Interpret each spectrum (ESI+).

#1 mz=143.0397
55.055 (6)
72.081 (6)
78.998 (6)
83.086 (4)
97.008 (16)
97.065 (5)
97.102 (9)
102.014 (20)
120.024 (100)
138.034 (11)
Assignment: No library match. Formula: undetermined. Fragments with one fitting formula: 97.065 C6H9O+. Eluted at 1.4 min.

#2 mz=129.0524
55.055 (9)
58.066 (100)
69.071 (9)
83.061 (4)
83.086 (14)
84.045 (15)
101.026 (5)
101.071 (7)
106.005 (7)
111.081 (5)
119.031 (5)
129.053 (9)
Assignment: Best ion formula, uncertain: C4H10NaO3+. The call may need more than this one scan. Much of the strong signal is not assigned to this ion. Eluted at 0.3 min.

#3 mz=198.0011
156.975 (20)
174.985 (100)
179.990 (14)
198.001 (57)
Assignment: Likely inorganic or metal-containing ion. Eluted at 0.3 min.

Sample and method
Instrument: Q Exactive
This injection: run type: blank; method: C18 RP-UHPLC, positive LC-MS/MS, Q Exactive
Title: SEED - Hyperbaric Follow-Up Nov 2020
Keywords: human, fecal
